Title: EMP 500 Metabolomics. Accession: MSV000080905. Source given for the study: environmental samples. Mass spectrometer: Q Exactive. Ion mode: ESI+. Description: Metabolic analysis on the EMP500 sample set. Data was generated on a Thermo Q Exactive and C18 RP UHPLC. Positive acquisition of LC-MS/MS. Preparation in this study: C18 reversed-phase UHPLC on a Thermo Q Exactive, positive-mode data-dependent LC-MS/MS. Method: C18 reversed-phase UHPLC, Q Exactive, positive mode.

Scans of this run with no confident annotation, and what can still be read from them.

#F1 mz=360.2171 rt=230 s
67.055	28	C5H7+
81.070	34	C6H9+
83.086	31	C6H11+
95.086	30	C7H11+
109.101	47	C8H13+
173.117	55	C9H17O3+
193.123	100	C12H17O2+
211.133	69	C12H19O3+
225.148	51	C13H21O3+
253.159	31	C18H21O+
275.200	26	C18H27O2+ loss of C3H3NO2
293.211	67	C18H29O3+ loss of C3HNO
297.149	51	C19H21O3+ loss of C2H9NO
325.239	29
ID: Ion formula probably C21H30NO4+. Confidence 0.59.

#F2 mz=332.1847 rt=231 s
55.055	14	C4H7+
83.086	29	C6H11+
95.086	11	C7H11+
107.086	6	C8H11+
109.101	6	C8H13+
135.117	18	C10H15+
191.179	6	C14H23+
238.135	7
253.159	80	C18H21O+ loss of CH5NO3
254.163	7
255.102	8	C16H15O3+ loss of C3H11NO
265.180	6	C16H25O3+ loss of C3HNO
297.148	100	C19H21O3+ loss of H2O + NH3
298.152	10
ID: Ion formula probably C19H26NO4+. Confidence 0.79.

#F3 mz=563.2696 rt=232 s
59.050	3
69.034	100	C4H5O+
83.049	20	C5H7O+
87.044	11	C4H7O2+
101.060	10	C5H9O2+
119.070	3
155.070	22	C8H11O3+
169.086	7	C9H13O3+
173.081	6	C8H13O4+
187.097	3
205.108	2
259.117	2
ID: Ion formula probably C26H43O13+. Confidence 0.51.

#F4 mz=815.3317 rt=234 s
195.063	69	C8H12NaO4+
196.065	3
213.074	16	C8H14NaO5+
281.099	100	C12H18NaO6+
282.104	4
299.110	23	C12H20NaO7+
367.137	54
385.149	17
436.238	3
437.195	4
453.174	26
471.186	12
539.216	4
815.334	11	C36H56NaO19+ precursor
ID: Likely CC(O)CC(=O)OC(C)CC(=O)OC(C)CC(=O)OC(C)CC(=O)OC(C)CC(=O)OC(C)CC(=O)OC(C)CC(=O)OC(C)CC(=O)OC(C)CC(=O)O (C36H56O19, [M+Na]+). Likely class: Carboxylic acids and derivatives. Confidence 0.78.
Structure candidates for C36H56O19 [M+Na]+, most likely first: CC(O)CC(=O)OC(C)CC(=O)OC(C)CC(=O)OC(C)CC(=O)OC(C)CC(=O)OC(C)CC(=O)OC(C)CC(=O)OC(C)CC(=O)OC(C)CC(=O)O, p=0.78; something else, p=0.22

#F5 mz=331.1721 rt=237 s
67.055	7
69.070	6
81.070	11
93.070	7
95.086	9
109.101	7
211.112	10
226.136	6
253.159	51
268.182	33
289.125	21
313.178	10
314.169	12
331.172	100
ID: Mass differences fit C3H6 to 289.125. By mass alone: 109.101 C8H13+, 95.086 C7H11+, 93.070 C7H9+, 81.070 C6H9+, 69.070 C5H9+, 67.055 C5H7+. Tentative formulas, best first: C20H27O2S+ 0.49.

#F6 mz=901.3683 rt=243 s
127.035	2
195.063	66	C8H12NaO4+
213.075	13
281.099	100	C12H18NaO6+
282.104	4
299.111	12
315.145	2
367.137	55	C16H24NaO8+
385.148	8
453.174	19
471.186	11
539.214	9	C26H35O12+
557.224	4
625.249	3
ID: Likely CC(O)CC(=O)OC(C)CC(=O)OC(C)CC(=O)OC(C)CC(=O)OC(C)CC(=O)OC(C)CC(=O)OC(C)CC(=O)OC(C)CC(=O)OC(C)CC(=O)OC(C)CC(=O)O (C40H62O21, [M+Na]+). Likely class: Carboxylic acids and derivatives. Confidence 0.77.
Structure candidates for C40H62O21 [M+Na]+, most likely first: CC(O)CC(=O)OC(C)CC(=O)OC(C)CC(=O)OC(C)CC(=O)OC(C)CC(=O)OC(C)CC(=O)OC(C)CC(=O)OC(C)CC(=O)OC(C)CC(=O)OC(C)CC(=O)O, p=0.77; something else, p=0.23

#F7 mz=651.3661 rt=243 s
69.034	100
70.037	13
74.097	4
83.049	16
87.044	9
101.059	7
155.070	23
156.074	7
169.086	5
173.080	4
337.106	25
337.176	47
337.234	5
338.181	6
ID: By mass alone: 87.044 C4H7O2+, 69.034 C4H5O+.

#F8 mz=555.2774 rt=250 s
59.061	3
95.086	3	C7H11+
195.063	19	C8H12NaO4+
223.094	29	C10H16NaO4+
241.105	36	C10H18NaO5+
251.126	11	C12H20NaO4+
269.136	6	C12H22NaO5+
309.130	29	C14H22NaO6+
327.141	33	C14H24NaO7+
337.162	38	C16H26NaO6+
355.173	18	C16H28NaO7+
423.201	22	C20H32NaO8+
441.210	23
555.276	100	C26H44NaO11+ precursor
ID: Ion formula probably C26H44NaO11+. Confidence 0.81.

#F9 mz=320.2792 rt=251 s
69.070	17	C5H9+
81.070	27	C6H9+
83.086	16	C6H11+
93.070	19	C7H9+
95.086	28	C7H11+
97.101	17	C7H13+
107.086	20	C8H11+
109.101	20	C8H13+
119.086	21	C9H11+
121.102	19	C9H13+
125.096	16	C8H13O+
271.168	15
289.180	100
303.233	21
ID: Ion formula probably C17H38NO4+. This ion alone may not settle the call. Confidence 0.52.

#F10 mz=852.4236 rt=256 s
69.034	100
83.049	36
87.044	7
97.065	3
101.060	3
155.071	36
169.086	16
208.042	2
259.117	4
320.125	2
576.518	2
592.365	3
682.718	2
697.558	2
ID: By mass alone: 87.044 C4H7O2+, 69.034 C4H5O+.

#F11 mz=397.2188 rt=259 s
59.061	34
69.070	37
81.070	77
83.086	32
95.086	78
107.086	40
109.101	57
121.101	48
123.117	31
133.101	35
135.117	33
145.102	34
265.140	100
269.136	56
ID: By mass alone: 145.102 C11H13+, 135.117 C10H15+, 133.101 C10H13+, 123.117 C9H15+, 121.101 C9H13+, 109.101 C8H13+, 107.086 C8H11+, 95.086 C7H11+, 83.086 C6H11+, 81.070 C6H9+, 69.070 C5H9+, 59.061 C2H7N2+. Tentative formulas, best first: C19H34NaO7+ 0.10; C17H29N6O5+ 0.08.

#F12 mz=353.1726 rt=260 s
67.055	5	C5H7+
69.070	4	C5H9+
81.070	11	C6H9+
95.086	14	C7H11+
97.101	4	C7H13+
107.086	4	C8H11+
109.101	9	C8H13+
119.086	5	C9H11+
121.101	6	C9H13+
123.117	6	C9H15+
133.101	4	C10H13+
135.117	4	C10H15+
317.246	4
353.173	100	C20H26NaO4+ precursor
ID: Ion C20H26NaO4+, likely [M+Na]+ of C20H26O4; structure open. Confidence 0.88.

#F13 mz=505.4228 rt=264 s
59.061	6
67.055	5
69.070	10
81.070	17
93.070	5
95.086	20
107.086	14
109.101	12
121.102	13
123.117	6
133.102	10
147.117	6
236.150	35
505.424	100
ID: By mass alone: 147.117 C11H15+, 133.102 C10H13+, 123.117 C9H15+, 121.102 C9H13+, 109.101 C8H13+, 107.086 C8H11+, 95.086 C7H11+, 93.070 C7H9+, 81.070 C6H9+, 69.070 C5H9+, 67.055 C5H7+, 59.061 C2H7N2+.

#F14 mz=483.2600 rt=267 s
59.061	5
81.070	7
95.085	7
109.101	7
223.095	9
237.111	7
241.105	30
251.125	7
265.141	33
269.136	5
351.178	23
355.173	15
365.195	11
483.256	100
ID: By mass alone: 109.101 C8H13+, 95.085 C7H11+, 81.070 C6H9+, 59.061 C2H7N2+.

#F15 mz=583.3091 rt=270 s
137.058	4	C6H10NaO2+
155.068	6	C6H12NaO3+
223.094	39	C10H16NaO4+
241.105	28	C10H18NaO5+
251.125	29	C12H20NaO4+
269.136	20	C12H22NaO5+
337.162	44	C16H26NaO6+
338.165	4
355.173	49	C16H28NaO7+
356.177	4
365.194	26	C18H30NaO6+
451.232	16	C22H36NaO8+
469.241	21	C22H38NaO9+
583.309	100	C28H48NaO11+ precursor
ID: Ion C28H48NaO11+, likely [M+Na]+ of C28H48O11; structure open. This ion alone may not settle the call. Confidence 0.88.

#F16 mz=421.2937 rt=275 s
55.055	4	C4H7+
69.070	4	C5H9+
81.070	8	C6H9+
83.086	5	C6H11+
93.070	4	C7H9+
95.086	9	C7H11+
101.071	5
107.086	4	C8H11+
109.102	7	C8H13+
119.086	6	C9H11+
121.101	7	C9H13+
135.117	4	C10H15+
159.118	4	C12H15+
421.292	100	C25H41O5+ precursor
ID: Ion formula probably C25H41O5+. This scan alone may not settle the call. Confidence 0.82.
Structure candidates for C25H40O5 [M+H]+, most likely first: COC(=O)CCC(C)C1CCC2C3CCC4CC(O)CCC4(C)C3C(O)C(=O)C12C, p=0.09; COC(=O)CCC(C)C1CCC2C3C(O)CC4CC(O)CCC4(C)C3CC(=O)C12C, p=0.04; COC1CCC2(C)C(C1)CC(O)C1C2CC(=O)C2(C)C(C(C)CCC(=O)O)CCC12 (in silico), p=0.03; COC(=O)CCC(C)C1CCC2C3CCC4CC(O)CCC4(C)C3CC(=O)OC12C, p=0.03; COC1CC2CC(O)CCC2(C)C2CC(=O)C3(C)C(C(C)CCC(=O)O)CCC3C12 (in silico), p=0.03; something else, p=0.78

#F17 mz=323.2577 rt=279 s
57.070	45	C4H9+
69.070	34	C5H9+
71.086	56	C5H11+
81.070	49	C6H9+
89.060	100
93.070	27	C7H9+
95.086	50	C7H11+
107.086	37	C8H11+
109.101	33	C8H13+
121.101	30	C9H13+
151.097	84
281.081	31
305.246	74	C20H33O2+ loss of H2O
323.259	30	C20H35O3+ precursor
ID: Ion C20H35O3+, likely [M+H]+ of C20H34O3; structure open. Confidence 0.72.

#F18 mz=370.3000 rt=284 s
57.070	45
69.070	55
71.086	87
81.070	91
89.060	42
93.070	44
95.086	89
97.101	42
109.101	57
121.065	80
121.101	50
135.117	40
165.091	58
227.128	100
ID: By mass alone: 135.117 C10H15+, 121.101 C9H13+, 109.101 C8H13+, 97.101 C7H13+, 95.086 C7H11+, 93.070 C7H9+, 89.060 C4H9O2+, 81.070 C6H9+, 71.086 C5H11+, 69.070 C5H9+, 57.070 C4H9+.

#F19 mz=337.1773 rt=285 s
57.070	26	C4H9+
69.070	39	C5H9+
71.086	22	C5H11+
81.070	32	C6H9+
83.086	31	C6H11+
95.086	38	C7H11+
97.101	26	C7H13+
107.086	17	C8H11+
109.101	29	C8H13+
121.101	20	C9H13+
235.170	25	C15H23O2+
291.267	26
319.261	30
337.179	100	C20H26NaO3+ precursor
ID: Ion C20H26NaO3+, likely [M+Na]+ of C20H26O3; structure open. Confidence 0.88.

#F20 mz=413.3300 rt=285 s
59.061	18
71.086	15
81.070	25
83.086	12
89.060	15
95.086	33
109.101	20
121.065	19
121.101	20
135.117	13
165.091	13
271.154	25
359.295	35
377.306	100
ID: By mass alone: 135.117 C10H15+, 121.101 C9H13+, 109.101 C8H13+, 95.086 C7H11+, 89.060 C4H9O2+, 83.086 C6H11+, 81.070 C6H9+, 71.086 C5H11+, 59.061 C2H7N2+.

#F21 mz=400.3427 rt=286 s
57.070	41	C4H9+
67.055	34	C5H7+
69.070	48	C5H9+
81.070	70	C6H9+
83.086	46	C6H11+
95.086	100	C7H11+
107.086	37	C8H11+
109.101	72	C8H13+
121.101	52	C9H13+
123.117	40	C9H15+
133.101	32	C10H13+
135.117	44	C10H15+
347.295	33	C23H39O2+ loss of 2 H2O + NH3
383.256	32
ID: Tentatively the lipid MG 20:2 (C23H42O4, [M+NH4]+). Confidence 0.87.

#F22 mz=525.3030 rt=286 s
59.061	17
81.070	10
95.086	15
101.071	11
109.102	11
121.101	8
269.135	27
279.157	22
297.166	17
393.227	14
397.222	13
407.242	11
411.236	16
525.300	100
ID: By mass alone: 121.101 C9H13+, 109.102 C8H13+, 101.071 C4H9N2O+, 95.086 C7H11+, 81.070 C6H9+, 59.061 C2H7N2+.

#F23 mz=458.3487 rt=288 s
57.070	21	C4H9+
71.086	48	C5H11+
85.101	31	C6H13+
89.060	100
95.086	14	C7H11+
121.065	77	C8H9O+
133.086	68
147.081	12	C10H11O+
165.091	58	C10H13O2+
209.117	22	C12H17O3+
247.205	17	C17H27O+
291.232	18
315.180	95	C16H27O6+
441.323	25	C25H45O6+ loss of NH3
ID: Tentatively CCCCCCCCCc1ccc(OCCOCCOCCOCCOCCO)cc1 or a related isomer (C25H44O6, [M+NH4]+). Confidence 0.51.
Structure candidates for C25H44O6 [M+NH4]+, most likely first: CCCCCCC(C)(C)c1ccc(OCCOCCOCCOCCOCCO)cc1, p=0.28; CCCCCCCCCc1ccc(OCCOCCOCCOCCOCCO)cc1, p=0.14; something else, p=0.58

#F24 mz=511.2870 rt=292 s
59.061	13
81.070	7	C6H9+
89.059	6	C4H9O2+
95.086	11	C7H11+
109.101	7	C8H13+
123.116	6	C9H15+
155.067	7	C6H12NaO3+
251.126	14	C12H20NaO4+
265.141	34	C13H22NaO4+
269.136	37	C12H22NaO5+
379.209	31	C19H32NaO6+
383.205	11
393.223	6	C20H34NaO6+
511.285	100	C25H44NaO9+ precursor
ID: Ion C25H44NaO9+, likely [M+Na]+ of C25H44O9; structure open. This ion alone may not settle the call. Confidence 0.75.

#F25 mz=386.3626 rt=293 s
57.070	46	C4H9+
69.070	53	C5H9+
71.086	40	C5H11+
81.070	77	C6H9+
83.086	38	C6H11+
93.070	42	C7H9+
95.086	100	C7H11+
97.102	40	C7H13+
109.101	71	C8H13+
121.101	68	C9H13+
123.117	54	C9H15+
135.117	54	C10H15+
147.117	34	C11H15+
351.291	82
ID: Ion formula probably C23H48NO3+. Confidence 0.64.

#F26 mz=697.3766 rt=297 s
155.069	7	C6H12NaO3+
185.133	7	C14H17+
223.095	61	C10H16NaO4+
251.125	49	C12H20NaO4+
269.136	52	C12H22NaO5+
275.998	6
337.162	100	C16H26NaO6+
355.173	27
365.194	26
383.205	24
451.229	35	C22H36NaO8+
469.241	24
565.299	9	C28H46NaO10+
697.377	78	C34H58NaO13+ precursor
ID: Ion C34H58NaO13+, likely [M+Na]+ of C34H58O13; structure open. Likely class: Peptidomimetics. Confidence 0.77.
Structure candidates for C34H58O13 [M+Na]+, most likely first: CCC(C)C(O)C(=O)OC(C(=O)OC(C(=O)OC(C(=O)OC(C(=O)OC=CC(O)CO)C(C)CC)C(C)CC)C(C)CC)C(C)CC (in silico), p=0.19; something else, p=0.81

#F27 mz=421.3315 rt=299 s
69.070	14	C5H9+
71.086	12	C5H11+
81.070	19	C6H9+
95.086	24	C7H11+
107.086	11	C8H11+
109.101	16	C8H13+
121.101	11	C9H13+
135.117	11	C10H15+
149.024	18	C8H5O3+
225.164	9	C17H21+
385.311	9	C26H41O2+ loss of 2 H2O
403.265	19
403.319	9	C26H43O3+ loss of H2O
421.329	100	C26H45O4+ precursor
ID: Ion formula probably C26H45O4+. Confidence 0.82.

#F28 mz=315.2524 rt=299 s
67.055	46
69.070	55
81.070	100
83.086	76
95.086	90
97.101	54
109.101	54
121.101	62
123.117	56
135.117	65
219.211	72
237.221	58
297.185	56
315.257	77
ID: By mass alone: 123.117 C9H15+, 109.101 C8H13+, 97.101 C7H13+, 95.086 C7H11+, 83.086 C6H11+, 81.070 C6H9+, 69.070 C5H9+, 67.055 C5H7+.

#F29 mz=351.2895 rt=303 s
57.070	60	C4H9+
69.070	25	C5H9+
71.086	48	C5H11+
81.070	43	C6H9+
83.085	24	C6H11+
85.101	39	C6H13+
89.060	87
93.070	21	C7H9+
95.086	49	C7H11+
109.101	38	C8H13+
121.101	27	C9H13+
151.097	77
305.284	35	C21H37O+ loss of CH2O2
333.278	100	C22H37O2+ loss of H2O
ID: Ion formula probably C22H39O3+. This scan alone may not settle the call. Confidence 0.86.
